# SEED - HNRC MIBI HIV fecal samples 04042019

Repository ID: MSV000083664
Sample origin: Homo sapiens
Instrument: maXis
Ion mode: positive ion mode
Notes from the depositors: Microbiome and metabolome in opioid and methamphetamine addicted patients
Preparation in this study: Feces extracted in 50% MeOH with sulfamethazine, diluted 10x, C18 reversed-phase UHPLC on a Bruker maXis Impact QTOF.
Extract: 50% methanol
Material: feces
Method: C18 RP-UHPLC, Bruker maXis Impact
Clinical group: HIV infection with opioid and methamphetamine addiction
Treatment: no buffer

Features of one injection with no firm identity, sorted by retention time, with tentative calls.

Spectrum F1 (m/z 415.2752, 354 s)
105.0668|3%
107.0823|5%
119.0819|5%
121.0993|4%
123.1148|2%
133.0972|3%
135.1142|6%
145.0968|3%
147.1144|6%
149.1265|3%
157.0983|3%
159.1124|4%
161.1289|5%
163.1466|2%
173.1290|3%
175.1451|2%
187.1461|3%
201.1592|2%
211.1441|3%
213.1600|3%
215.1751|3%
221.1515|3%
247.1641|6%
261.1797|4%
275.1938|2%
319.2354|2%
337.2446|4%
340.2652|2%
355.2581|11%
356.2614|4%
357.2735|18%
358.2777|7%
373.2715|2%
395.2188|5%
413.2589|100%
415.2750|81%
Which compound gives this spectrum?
Composition C24H40NaO4+; not identified further.

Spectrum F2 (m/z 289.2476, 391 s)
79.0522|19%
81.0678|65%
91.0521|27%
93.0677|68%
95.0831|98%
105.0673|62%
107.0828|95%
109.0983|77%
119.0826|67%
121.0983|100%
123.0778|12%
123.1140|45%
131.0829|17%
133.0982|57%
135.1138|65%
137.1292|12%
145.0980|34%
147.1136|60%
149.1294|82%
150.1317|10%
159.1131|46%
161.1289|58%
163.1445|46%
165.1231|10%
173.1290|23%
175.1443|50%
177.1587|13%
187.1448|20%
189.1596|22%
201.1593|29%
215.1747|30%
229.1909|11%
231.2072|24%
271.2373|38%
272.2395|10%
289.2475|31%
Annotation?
Precursor loses H2O to 271.2373.

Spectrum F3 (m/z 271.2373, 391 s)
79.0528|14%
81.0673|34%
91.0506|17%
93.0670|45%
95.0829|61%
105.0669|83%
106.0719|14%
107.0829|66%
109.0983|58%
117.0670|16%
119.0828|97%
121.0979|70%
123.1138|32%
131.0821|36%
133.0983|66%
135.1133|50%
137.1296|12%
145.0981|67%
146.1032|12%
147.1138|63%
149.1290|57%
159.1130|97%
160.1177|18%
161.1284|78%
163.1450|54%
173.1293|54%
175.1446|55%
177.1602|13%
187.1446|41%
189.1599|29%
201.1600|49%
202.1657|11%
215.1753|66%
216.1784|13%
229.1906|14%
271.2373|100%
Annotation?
Precursor loses C3H6 to 229.1906, C4H8 to 215.1753.

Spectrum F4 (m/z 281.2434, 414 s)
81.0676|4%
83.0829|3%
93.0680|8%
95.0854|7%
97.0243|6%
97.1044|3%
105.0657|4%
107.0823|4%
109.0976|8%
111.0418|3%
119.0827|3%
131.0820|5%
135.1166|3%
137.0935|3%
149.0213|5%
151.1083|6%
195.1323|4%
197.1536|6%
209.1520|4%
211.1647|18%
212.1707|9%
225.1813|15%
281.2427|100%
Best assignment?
Composition C18H33O2+; not identified further. A better scan would help confirm this.

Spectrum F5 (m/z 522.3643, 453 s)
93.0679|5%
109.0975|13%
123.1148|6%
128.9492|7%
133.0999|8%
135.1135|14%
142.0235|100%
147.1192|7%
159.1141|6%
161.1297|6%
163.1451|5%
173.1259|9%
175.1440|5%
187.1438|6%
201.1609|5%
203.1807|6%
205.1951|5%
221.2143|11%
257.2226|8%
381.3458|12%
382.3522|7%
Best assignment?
Ion formula probably C30H53NO4P+. Some main peaks are unassigned, so the spectrum may be mixed.

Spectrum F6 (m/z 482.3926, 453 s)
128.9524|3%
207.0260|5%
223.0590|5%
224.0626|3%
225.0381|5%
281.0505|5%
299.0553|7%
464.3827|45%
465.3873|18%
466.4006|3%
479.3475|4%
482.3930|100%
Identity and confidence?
Precursor loses H2O to 464.3827. Tentative formulas, best first: C27H52N3O4+ 0.52. If right, neutral C27H51N3O4, [M+H]+.

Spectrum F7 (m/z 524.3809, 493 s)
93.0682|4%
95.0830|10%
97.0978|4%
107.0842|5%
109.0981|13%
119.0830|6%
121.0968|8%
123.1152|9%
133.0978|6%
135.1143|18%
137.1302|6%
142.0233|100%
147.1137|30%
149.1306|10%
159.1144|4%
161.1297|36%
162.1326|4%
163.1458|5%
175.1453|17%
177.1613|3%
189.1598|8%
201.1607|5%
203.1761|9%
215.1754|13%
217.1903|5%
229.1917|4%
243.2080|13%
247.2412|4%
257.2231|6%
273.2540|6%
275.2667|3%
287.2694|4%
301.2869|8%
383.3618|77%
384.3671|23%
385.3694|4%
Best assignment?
Ion formula probably C30H55NO4P+. Some main peaks are unassigned, so the spectrum may be mixed.

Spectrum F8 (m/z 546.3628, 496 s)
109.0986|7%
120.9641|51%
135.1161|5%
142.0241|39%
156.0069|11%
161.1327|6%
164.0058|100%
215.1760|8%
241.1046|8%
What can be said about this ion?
Ion formula probably C30H54NNaO4P+. This ion alone may not settle the call. Confidence 0.72.
Peak formulas, by exact mass: m/z 135.1161 C10H15+; m/z 164.0058 C2H8NNaO4P+

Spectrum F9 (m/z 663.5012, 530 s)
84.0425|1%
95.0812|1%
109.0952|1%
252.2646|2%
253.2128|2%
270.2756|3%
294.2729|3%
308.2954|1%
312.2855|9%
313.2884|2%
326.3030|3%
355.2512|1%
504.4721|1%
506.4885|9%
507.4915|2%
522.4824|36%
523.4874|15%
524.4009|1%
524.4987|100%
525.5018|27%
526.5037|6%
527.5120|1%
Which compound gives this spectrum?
Likely the lipid PE-Cer 33:1;O3 (C35H71N2O7P, [M+H]+). Confidence 0.72.
Peak formulas, by exact mass: m/z 312.2855 C19H38NO2+; m/z 506.4885 C33H64NO2+; m/z 522.4824 C33H64NO3+; m/z 524.4987 C33H66NO3+

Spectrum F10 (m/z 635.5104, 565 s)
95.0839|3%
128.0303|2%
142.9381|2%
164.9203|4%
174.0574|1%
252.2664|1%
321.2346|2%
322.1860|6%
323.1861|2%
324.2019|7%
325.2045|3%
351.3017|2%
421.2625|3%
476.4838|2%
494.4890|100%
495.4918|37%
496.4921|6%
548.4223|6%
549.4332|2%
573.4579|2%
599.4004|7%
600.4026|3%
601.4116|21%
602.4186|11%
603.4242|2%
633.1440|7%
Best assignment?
Likely formula C34H71N2O6P ([M+H]+, ion C34H72N2O6P+). Confidence 0.94.
Peak formulas, by exact mass: m/z 494.4890 C32H64NO2+

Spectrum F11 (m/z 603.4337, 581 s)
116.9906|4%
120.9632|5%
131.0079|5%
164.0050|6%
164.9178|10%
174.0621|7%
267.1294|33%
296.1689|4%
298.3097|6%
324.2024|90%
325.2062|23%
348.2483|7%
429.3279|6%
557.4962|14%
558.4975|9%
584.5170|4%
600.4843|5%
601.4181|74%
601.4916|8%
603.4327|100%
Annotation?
Tentative formulas, best first: C35H59N2O6+ 0.11.

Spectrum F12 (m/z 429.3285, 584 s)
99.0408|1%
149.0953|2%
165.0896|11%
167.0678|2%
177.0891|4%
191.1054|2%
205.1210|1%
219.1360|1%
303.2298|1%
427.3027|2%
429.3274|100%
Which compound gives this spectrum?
Tentative formulas, best first: C23H45N2O5+ 0.22.

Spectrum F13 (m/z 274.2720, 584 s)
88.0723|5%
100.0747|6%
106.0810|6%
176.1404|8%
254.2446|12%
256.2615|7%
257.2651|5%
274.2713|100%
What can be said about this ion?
Ion formula probably C16H36NO2+.

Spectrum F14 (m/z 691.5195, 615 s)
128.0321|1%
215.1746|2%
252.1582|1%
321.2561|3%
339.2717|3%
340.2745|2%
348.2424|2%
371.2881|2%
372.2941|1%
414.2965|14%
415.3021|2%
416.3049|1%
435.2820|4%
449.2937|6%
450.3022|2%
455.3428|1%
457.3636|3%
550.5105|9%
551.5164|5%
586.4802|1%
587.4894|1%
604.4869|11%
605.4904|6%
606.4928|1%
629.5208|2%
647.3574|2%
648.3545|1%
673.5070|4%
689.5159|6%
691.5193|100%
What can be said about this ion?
Likely formula C38H72N2O7 ([M+Na]+, ion C38H72N2NaO7+). This ion alone may not settle the call. Confidence 0.74.
Peak formulas, by exact mass: m/z 252.1582 C14H22NO3+; m/z 321.2561 C24H33+; m/z 414.2965 C24H41NNaO3+; m/z 435.2820 C22H40N2NaO5+; m/z 449.2937 C23H42N2NaO5+; m/z 551.5164 C37H68NaO+; m/z 587.4894 C33H67N2O6+; m/z 629.5208 C37H70N2NaO4+ (CH2O3 lost); m/z 673.5070 C38H70N2NaO6+ (H2O lost)

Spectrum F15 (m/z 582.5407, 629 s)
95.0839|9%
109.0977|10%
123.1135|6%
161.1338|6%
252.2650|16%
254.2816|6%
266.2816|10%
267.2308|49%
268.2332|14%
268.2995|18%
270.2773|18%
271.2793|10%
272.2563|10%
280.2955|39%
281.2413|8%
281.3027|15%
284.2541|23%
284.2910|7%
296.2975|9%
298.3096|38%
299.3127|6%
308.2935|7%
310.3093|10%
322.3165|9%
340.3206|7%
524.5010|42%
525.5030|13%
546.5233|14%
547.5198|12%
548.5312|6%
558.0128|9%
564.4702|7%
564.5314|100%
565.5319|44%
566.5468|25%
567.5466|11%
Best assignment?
Likely formula C36H71NO4 ([M+H]+, ion C36H72NO4+). Likely class: Sphingolipids. Confidence 0.82.
Peak formulas, by exact mass: m/z 95.0839 C7H11+; m/z 252.2650 C17H34N+; m/z 254.2816 C17H36N+; m/z 266.2816 C18H36N+; m/z 267.2308 C17H31O2+; m/z 268.2995 C18H38N+; m/z 270.2773 C17H36NO+; m/z 272.2563 C16H34NO2+; m/z 280.2955 C19H38N+; m/z 284.2541 C17H34NO2+; m/z 284.2910 C18H38NO+; m/z 298.3096 C19H40NO+; m/z 308.2935 C20H38NO+; m/z 310.3093 C20H40NO+; m/z 340.3206 C21H42NO2+; m/z 524.5010 C33H66NO3+ (C3H6O lost); m/z 546.5233 C36H68NO2+ (2 H2O lost); m/z 564.5314 C36H70NO3+ (H2O lost)

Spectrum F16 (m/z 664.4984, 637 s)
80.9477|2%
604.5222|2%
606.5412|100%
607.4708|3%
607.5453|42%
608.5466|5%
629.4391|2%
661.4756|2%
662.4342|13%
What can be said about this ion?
Likely inorganic or metal-containing ion. Confidence 0.80.
